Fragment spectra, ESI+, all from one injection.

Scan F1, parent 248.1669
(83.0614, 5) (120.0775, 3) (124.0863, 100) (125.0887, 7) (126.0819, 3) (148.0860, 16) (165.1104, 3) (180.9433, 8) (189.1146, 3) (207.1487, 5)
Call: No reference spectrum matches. No confident formula. RT 10.4 min.

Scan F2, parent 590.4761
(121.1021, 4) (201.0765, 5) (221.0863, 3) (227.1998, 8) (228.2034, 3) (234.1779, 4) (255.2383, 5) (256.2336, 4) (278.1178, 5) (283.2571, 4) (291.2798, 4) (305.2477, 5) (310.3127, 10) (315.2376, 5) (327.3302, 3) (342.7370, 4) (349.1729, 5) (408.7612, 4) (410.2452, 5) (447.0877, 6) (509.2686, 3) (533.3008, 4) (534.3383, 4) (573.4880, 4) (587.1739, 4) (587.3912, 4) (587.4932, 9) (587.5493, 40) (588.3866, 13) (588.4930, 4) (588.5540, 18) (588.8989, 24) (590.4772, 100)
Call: Tentative composition C34H65NNaO5+. Another ion of the same compound would help confirm this. RT 9.7 min.

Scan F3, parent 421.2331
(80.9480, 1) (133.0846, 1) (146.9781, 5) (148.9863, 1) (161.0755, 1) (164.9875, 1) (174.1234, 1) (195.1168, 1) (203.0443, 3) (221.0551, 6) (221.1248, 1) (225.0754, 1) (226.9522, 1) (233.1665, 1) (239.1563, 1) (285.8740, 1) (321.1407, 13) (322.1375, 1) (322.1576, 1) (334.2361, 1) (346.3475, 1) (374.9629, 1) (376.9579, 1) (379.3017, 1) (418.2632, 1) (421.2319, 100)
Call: Composition C18H39NaO7P+; not identified further. A better scan would help confirm this. RT 10.0 min.

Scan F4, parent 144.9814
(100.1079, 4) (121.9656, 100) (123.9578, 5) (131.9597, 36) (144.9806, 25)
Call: Reads as inorganic or metal-containing ion. RT 10.0 min.

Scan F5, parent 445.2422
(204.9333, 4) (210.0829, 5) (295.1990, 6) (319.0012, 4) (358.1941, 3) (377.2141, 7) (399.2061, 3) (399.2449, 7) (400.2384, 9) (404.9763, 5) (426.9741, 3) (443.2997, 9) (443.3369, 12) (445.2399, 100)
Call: Tentative composition C27H30FN4O+. A better scan would help confirm this. RT 10.5 min.

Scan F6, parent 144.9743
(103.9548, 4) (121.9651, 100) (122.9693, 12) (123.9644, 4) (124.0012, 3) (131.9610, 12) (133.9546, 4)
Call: Reads as inorganic or metal-containing ion. RT 10.2 min.

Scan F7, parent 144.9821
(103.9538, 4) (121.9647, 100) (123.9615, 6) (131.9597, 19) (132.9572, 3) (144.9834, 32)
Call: Reads as inorganic or metal-containing ion. RT 10.4 min.

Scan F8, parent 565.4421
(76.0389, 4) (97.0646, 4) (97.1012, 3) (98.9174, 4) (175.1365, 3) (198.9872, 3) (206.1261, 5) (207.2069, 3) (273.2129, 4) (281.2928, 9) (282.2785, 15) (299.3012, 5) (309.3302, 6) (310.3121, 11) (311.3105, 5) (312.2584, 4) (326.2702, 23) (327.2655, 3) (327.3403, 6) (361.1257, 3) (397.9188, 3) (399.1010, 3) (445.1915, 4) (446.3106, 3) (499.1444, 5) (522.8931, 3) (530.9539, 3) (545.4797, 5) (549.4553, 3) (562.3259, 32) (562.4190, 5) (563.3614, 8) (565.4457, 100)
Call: Tentative composition C32H62NaO6+. Another ion of the same compound would help confirm this. RT 9.8 min.

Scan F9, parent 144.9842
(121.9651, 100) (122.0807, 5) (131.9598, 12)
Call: Reads as inorganic or metal-containing ion. RT 9.8 min.

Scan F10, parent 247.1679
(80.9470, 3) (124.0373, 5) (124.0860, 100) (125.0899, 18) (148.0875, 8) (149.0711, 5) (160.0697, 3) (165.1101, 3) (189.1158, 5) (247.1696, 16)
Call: Tentative composition C12H19N6+. A better scan would help confirm this. RT 10.0 min.
Fragment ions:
124.0860 = C6H10N3+
148.0875 = C8H10N3+ (loss of C4H9N3)

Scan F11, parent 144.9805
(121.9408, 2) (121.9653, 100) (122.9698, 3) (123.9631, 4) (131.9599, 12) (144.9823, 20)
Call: Reads as inorganic or metal-containing ion. RT 10.5 min.

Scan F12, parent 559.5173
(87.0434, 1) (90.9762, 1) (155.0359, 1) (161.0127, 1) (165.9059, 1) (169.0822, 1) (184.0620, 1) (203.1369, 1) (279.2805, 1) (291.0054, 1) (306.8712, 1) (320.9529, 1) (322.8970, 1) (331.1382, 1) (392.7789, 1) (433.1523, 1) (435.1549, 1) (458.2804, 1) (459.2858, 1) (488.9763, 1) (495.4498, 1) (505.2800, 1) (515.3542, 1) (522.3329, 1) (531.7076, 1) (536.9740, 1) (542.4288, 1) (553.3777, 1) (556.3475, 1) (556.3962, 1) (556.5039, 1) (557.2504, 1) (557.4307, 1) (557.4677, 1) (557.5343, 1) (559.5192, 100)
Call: Tentative composition C34H68N2NaO2+. Another ion of the same compound would help confirm this. RT 10.5 min.

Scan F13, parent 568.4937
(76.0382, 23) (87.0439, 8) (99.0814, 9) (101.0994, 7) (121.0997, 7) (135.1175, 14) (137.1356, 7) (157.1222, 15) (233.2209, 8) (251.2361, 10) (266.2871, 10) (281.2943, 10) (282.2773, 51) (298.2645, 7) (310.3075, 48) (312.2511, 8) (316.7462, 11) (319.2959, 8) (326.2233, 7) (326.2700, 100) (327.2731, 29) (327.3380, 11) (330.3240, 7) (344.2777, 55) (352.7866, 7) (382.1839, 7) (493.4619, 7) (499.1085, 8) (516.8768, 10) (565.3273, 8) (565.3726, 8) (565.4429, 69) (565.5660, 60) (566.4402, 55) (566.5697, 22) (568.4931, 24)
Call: Composition C34H66NO5+; not identified further. A better scan would help confirm this. RT 9.8 min.

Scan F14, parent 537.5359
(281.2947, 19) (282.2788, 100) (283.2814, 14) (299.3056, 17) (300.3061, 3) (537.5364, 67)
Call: Tentatively N-[2-(hexadecanoylamino)ethyl]hexadecanamide, CCCCCCCCCCCCCCCC(=O)NCCNC(=O)CCCCCCCCCCCCCCC or a related isomer (C34H68N2O2, [M+H]+). Class: Fatty Acyls. RT 10.5 min.
Fragment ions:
281.2947 = C18H37N2+
282.2788 = C18H36NO+
299.3056 = C18H39N2O+
537.5364 = C34H69N2O2+ (precursor)
Ranked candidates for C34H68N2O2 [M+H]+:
N-[2-(hexadecanoylamino)ethyl]hexadecanamide, CCCCCCCCCCCCCCCC(=O)NCCNC(=O)CCCCCCCCCCCCCCC 0.68
other 0.32

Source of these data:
Source: Homo sapiens
Mass spectrometer: maXis impact HD
Study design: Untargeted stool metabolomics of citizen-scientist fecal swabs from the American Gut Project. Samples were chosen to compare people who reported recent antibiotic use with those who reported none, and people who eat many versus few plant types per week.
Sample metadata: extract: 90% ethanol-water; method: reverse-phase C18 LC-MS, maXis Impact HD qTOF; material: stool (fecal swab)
Project: American Gut Phase 1 - Metabolomics
